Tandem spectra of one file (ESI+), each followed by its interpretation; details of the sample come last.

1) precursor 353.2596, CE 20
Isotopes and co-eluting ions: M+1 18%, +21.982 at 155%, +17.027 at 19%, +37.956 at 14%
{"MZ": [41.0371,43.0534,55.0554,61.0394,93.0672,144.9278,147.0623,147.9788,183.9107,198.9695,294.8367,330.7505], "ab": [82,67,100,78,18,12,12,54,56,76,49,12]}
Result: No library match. Formula: undetermined. Low-mass fragments fit 55.0554 C4H7+, 43.0534 C3H7+, 41.0371 C3H5+. RT 28.8 min.

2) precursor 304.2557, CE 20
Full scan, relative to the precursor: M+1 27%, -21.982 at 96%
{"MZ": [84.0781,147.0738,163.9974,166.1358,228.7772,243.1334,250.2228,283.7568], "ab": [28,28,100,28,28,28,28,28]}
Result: Best ion formula, uncertain: C18H35NNaO+. Another ion of the same compound would help confirm this. Some main peaks are unassigned, so the spectrum may be mixed. RT 28.8 min.

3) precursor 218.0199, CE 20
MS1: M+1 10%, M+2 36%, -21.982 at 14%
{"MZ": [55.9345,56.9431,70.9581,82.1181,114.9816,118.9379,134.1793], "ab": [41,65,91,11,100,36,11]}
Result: Reads as inorganic or metal-containing ion. Confidence 0.80. RT 28.8 min.

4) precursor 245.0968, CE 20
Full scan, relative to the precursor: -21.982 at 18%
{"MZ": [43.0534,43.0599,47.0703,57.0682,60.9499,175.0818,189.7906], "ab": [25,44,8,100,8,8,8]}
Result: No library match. Formula: undetermined. Low-mass fragments fit 57.0682 C4H9+, 43.0534 C3H7+. RT 28.8 min.

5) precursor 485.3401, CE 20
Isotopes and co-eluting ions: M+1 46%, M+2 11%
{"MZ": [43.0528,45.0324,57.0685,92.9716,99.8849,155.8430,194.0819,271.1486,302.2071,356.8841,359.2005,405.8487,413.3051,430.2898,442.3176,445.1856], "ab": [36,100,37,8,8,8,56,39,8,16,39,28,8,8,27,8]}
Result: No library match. Formula: undetermined. Low-mass fragments fit 57.0685 C4H9+, 45.0324 C2H5O+, 43.0528 C3H7+. RT 28.8 min.

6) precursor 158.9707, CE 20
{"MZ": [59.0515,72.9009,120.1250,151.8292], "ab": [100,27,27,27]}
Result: Reads as inorganic or metal-containing ion. This scan alone may not settle the call. Confidence 0.78. RT 28.8 min.

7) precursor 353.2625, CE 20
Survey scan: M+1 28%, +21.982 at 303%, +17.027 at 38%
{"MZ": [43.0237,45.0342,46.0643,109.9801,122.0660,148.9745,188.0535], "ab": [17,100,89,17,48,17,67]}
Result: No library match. Formula: undetermined. Low-mass fragments fit 46.0643 C2H8N+, 45.0342 C2H5O+. RT 28.8 min.

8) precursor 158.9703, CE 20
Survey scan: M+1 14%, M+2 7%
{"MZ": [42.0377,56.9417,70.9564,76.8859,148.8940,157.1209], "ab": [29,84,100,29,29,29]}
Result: Reads as inorganic or metal-containing ion. Confidence 0.65. RT 28.8 min.

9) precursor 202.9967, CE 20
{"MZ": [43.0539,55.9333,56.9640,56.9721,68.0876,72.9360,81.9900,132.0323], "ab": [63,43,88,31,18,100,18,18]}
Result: Reads as inorganic or metal-containing ion. Confidence 0.65. RT 28.8 min.

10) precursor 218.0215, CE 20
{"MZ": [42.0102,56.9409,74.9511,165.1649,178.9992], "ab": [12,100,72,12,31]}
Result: Reads as inorganic or metal-containing ion. This scan alone may not settle the call. Confidence 0.78. RT 28.8 min.

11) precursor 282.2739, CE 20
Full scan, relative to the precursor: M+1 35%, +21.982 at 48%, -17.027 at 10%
{"MZ": [41.0387,43.0538,44.0127,45.0329,55.0542,59.0469,67.0516,71.0850,100.0737,118.0103,133.8300,162.9865,186.8057,194.2466,204.8318,240.0218,247.2377], "ab": [36,22,26,100,24,21,15,15,15,5,5,27,5,5,16,24,21], "ann": ["C3H5+","C3H7+","CH2NO+","C2H5O+","C4H7+","","","C5H11+","C5H10NO+","","","","","","","",""]}
Result: Best ion formula, uncertain: C18H36NO+. This scan alone may not settle the call. Confidence 0.86. RT 28.8 min.

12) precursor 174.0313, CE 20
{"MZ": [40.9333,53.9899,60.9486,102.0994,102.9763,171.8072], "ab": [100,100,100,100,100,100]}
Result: Best ion formula, uncertain: C5H8N3O2S+. Some main peaks are unassigned, so the spectrum may be mixed. RT 28.8 min.

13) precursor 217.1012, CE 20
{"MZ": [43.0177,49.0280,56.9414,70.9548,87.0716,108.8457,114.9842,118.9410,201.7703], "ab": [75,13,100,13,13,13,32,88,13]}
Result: Reads as inorganic or metal-containing ion. This scan alone may not settle the call. Confidence 0.78. RT 28.9 min.

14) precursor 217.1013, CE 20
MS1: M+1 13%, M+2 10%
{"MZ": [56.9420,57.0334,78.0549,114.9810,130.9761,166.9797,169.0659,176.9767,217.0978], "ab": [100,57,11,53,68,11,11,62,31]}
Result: Reads as inorganic or metal-containing ion. This scan alone may not settle the call. Confidence 0.78. RT 28.9 min.

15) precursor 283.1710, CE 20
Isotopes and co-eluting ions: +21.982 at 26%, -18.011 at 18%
{"MZ": [41.0532,43.0525,45.0328,55.0529,57.0698,59.0487,59.0544,73.0271,76.9052,80.9465,89.0642,112.1167,122.0568,152.9326,153.0126,224.8974,261.0430], "ab": [38,53,69,54,100,29,46,15,10,26,9,9,9,28,45,9,9], "ann": ["","C3H7+","C2H5O+","C4H7+","C4H9+","C3H7O+","","C3H5O2+","","","","","","","","",""]}
Result: Best ion formula, uncertain: C12H27O7+. This scan alone may not settle the call. Confidence 0.69. RT 28.9 min.

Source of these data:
Species: Homo sapiens
Mass spectrometer: Bruker TIMS tof MS
Preparation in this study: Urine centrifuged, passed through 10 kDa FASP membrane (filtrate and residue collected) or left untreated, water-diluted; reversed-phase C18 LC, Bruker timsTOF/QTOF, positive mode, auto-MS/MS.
This injection: material: urine; extract: FASP filtrate; chromatography: Reversed phase; Bruker Intensity Solo 1.8 C18-2 (2.1 × 100 mm 1.8 μm 90 Å); sample source: Urine; factor: Metabolite peak Area
Title: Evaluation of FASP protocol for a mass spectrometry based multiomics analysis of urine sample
